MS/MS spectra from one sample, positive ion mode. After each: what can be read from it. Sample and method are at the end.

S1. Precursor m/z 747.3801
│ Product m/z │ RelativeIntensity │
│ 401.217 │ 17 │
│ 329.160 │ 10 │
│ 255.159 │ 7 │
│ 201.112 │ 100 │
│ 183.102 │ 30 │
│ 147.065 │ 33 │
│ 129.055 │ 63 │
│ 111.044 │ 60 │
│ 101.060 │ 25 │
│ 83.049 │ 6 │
Best ion formula, uncertain: C36H59O16+. This ion alone may not settle the call. tR 9.8 min.
Peaks: 401.217: C20H33O8+; 329.160: C16H25O7+; 255.159: C14H23O4+; 201.112: C10H17O4+; 183.102: C10H15O3+; 111.044: C6H7O2+; 101.060: C5H9O2+; 83.049: C5H7O+

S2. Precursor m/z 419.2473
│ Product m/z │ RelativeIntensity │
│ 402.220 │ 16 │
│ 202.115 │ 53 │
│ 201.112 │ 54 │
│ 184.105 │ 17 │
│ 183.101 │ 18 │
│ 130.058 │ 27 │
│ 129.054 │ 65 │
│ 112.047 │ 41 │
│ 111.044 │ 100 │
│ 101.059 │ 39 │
Ion C20H36NO8+, likely [M+NH4]+ of C20H32O8; structure open. What was isolated is the M+1 isotope of that ion. tR 9.6 min.

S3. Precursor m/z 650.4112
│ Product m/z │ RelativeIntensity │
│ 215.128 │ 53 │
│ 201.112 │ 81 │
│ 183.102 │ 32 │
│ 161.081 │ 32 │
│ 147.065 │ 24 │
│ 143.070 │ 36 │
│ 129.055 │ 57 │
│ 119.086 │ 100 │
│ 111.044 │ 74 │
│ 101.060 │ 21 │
Ion C32H60NO12+, likely [M+NH4]+ of C32H56O12; structure open. tR 10.3 min.
Peaks: 215.128: C11H19O4+; 201.112: C10H17O4+; 183.102: C10H15O3+; 161.081: C7H13O4+; 143.070: C7H11O3+; 119.086: C9H11+; 111.044: C6H7O2+; 101.060: C5H9O2+

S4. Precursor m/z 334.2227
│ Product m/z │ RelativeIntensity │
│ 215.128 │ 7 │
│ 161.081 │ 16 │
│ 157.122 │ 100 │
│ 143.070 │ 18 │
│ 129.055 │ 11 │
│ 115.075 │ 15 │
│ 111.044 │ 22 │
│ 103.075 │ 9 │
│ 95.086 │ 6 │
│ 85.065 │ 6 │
Ion C16H32NO6+, likely [M+NH4]+ of C16H28O6; structure open. This scan alone may not settle the call. tR 10.1 min.
Peaks: 215.128: C11H19O4+; 161.081: C7H13O4+; 157.122: C9H17O2+; 143.070: C7H11O3+; 115.075: C6H11O2+; 111.044: C6H7O2+; 103.075: C5H11O2+; 95.086: C7H11+; 85.065: C5H9O+

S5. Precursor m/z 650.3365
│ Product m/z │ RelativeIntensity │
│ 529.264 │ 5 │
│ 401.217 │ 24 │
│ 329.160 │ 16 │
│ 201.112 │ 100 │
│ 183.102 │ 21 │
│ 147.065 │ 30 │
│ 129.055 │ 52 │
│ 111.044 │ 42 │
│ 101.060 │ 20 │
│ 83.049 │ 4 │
Best ion formula, uncertain: C30H52NO14+. tR 9.3 min.
Peaks: 529.264: C26H41O11+; 401.217: C20H33O8+; 329.160: C16H25O7+; 201.112: C10H17O4+; 183.102: C10H15O3+; 111.044: C6H7O2+; 101.060: C5H9O2+; 83.049: C5H7O+
Possible structures for C30H48O14 [M+NH4]+ (probability): O=C(O)CCCCC(=O)OCCCCOC(=O)CCCCC(=O)OCCCCOC(=O)CCCCC(=O)OCCCC(=O)O (in silico): 0.14; not listed: 0.86

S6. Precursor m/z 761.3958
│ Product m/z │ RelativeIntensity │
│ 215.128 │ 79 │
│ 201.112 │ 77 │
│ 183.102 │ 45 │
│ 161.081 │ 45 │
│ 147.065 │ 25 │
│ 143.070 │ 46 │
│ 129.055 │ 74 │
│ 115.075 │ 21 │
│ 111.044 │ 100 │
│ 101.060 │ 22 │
Best ion formula, uncertain: C37H61O16+. tR 10.2 min.
Peaks: 215.128: C11H19O4+; 201.112: C10H17O4+; 183.102: C10H15O3+; 161.081: C7H13O4+; 143.070: C7H11O3+; 115.075: C6H11O2+; 111.044: C6H7O2+; 101.060: C5H9O2+

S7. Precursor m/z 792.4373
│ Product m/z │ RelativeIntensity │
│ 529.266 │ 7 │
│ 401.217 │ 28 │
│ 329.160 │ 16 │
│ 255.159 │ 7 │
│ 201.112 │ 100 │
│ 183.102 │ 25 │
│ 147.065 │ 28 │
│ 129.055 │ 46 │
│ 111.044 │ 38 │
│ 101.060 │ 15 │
Best ion formula, uncertain: C38H66NO16+. tR 9.8 min.
Peaks: 401.217: C20H33O8+; 329.160: C16H25O7+; 255.159: C14H23O4+; 201.112: C10H17O4+; 183.102: C10H15O3+; 111.044: C6H7O2+; 101.060: C5H9O2+

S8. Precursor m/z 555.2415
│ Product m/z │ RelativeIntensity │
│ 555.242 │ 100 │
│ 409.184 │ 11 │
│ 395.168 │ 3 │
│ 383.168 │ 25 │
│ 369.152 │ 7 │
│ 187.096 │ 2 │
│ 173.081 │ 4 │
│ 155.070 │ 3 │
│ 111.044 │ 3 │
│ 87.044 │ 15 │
Best ion formula, uncertain: C25H40NaO12+. tR 9.3 min.
Peaks: 555.242: precursor; 409.184: C19H30NaO8+; 395.168: C18H28NaO8+; 383.168: C17H28NaO8+; 369.152: C16H26NaO8+; 187.096: C9H15O4+; 173.081: C8H13O4+; 155.070: C8H11O3+; 111.044: C6H7O2+; 87.044: C4H7O2+

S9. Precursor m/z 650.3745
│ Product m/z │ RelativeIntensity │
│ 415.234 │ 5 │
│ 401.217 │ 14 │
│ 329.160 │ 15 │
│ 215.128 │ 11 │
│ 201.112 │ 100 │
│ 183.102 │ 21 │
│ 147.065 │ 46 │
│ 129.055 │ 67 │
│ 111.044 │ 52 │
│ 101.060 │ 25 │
Ion C31H56NO13+, likely [M+NH4]+ of C31H52O13; structure open. tR 9.6 min.
Peaks: 415.234: C21H35O8+; 401.217: C20H33O8+; 329.160: C16H25O7+; 215.128: C11H19O4+; 201.112: C10H17O4+; 183.102: C10H15O3+; 111.044: C6H7O2+; 101.060: C5H9O2+

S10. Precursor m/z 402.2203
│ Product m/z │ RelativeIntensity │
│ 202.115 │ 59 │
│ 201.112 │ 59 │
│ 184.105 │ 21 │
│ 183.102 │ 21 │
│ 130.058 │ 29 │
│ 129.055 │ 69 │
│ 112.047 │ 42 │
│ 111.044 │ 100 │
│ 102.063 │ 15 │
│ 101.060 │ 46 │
Likely (AA-BD)2 cylic, O=C1CCCCC(=O)OCCCCOC(=O)CCCCC(=O)OCCCCO1 (C20H32O8, [M+H]+). Likely class: Carboxylic acids and derivatives. What was isolated is the M+1 isotope of that ion. tR 9.6 min.

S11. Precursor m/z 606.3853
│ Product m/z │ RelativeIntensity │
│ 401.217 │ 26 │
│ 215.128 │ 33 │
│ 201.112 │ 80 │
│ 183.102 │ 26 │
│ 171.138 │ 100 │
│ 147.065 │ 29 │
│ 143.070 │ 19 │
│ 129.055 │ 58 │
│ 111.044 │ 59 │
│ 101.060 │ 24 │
Best ion formula, uncertain: C30H56NO11+. tR 10.5 min.
Peaks: 401.217: C20H33O8+; 215.128: C11H19O4+; 201.112: C10H17O4+; 183.102: C10H15O3+; 171.138: C10H19O2+; 143.070: C7H11O3+; 111.044: C6H7O2+; 101.060: C5H9O2+

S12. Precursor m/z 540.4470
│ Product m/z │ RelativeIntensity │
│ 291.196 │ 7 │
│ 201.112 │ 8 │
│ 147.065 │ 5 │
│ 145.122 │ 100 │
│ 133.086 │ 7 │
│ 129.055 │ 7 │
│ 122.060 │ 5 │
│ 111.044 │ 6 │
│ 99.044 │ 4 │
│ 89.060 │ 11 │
Ion C28H62NO8+, likely [M+NH4]+ of C28H58O8; structure open. This scan alone may not settle the call. tR 9.3 min.
Peaks: 291.196: C18H27O3+; 201.112: C10H17O4+; 145.122: C8H17O2+; 111.044: C6H7O2+; 99.044: C5H7O2+
Possible structures for C28H58O8 [M+NH4]+ (probability): CCCCCCCCCCCCCCOCCOCCOCCOCCOCCOCCOCCO: 0.38; not listed: 0.62

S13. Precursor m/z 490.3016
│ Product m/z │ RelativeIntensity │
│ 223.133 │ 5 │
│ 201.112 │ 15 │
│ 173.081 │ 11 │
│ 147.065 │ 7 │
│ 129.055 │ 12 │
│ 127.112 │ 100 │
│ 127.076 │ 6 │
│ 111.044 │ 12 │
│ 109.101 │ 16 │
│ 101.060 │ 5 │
Best ion formula, uncertain: C24H44NO9+. This scan alone may not settle the call. tR 9.5 min.
Peaks: 223.133: C13H19O3+; 201.112: C10H17O4+; 173.081: C8H13O4+; 127.112: C8H15O+; 127.076: C7H11O2+; 111.044: C6H7O2+; 109.101: C8H13+; 101.060: C5H9O2+

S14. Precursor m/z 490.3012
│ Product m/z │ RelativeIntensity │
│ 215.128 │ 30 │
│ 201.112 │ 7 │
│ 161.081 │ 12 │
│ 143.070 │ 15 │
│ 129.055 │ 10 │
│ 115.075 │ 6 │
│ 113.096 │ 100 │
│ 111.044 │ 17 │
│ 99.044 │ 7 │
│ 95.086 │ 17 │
Ion C24H44NO9+, likely [M+NH4]+ of C24H40O9; structure open. This scan alone may not settle the call. tR 10.0 min.
Peaks: 215.128: C11H19O4+; 201.112: C10H17O4+; 161.081: C7H13O4+; 143.070: C7H11O3+; 115.075: C6H11O2+; 113.096: C7H13O+; 111.044: C6H7O2+; 99.044: C5H7O2+; 95.086: C7H11+

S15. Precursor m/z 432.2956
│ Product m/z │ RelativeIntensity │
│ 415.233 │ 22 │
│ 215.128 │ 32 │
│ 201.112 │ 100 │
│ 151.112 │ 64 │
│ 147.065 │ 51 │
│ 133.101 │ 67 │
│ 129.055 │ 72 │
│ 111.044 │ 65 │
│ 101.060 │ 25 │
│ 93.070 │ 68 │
Best ion formula, uncertain: C22H42NO7+. tR 10.1 min.
Peaks: 215.128: C11H19O4+; 201.112: C10H17O4+; 151.112: C10H15O+; 133.101: C10H13+; 111.044: C6H7O2+; 101.060: C5H9O2+; 93.070: C7H9+

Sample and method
Source given for the study: environmental samples
Instrument: Q Exactive
Study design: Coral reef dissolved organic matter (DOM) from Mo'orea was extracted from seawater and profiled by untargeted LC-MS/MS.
Method: Q Exactive LC-MS/MS, PPL extract
Setting: coral reef, Mo'orea
Material: seawater DOM (PPL extract)
Title: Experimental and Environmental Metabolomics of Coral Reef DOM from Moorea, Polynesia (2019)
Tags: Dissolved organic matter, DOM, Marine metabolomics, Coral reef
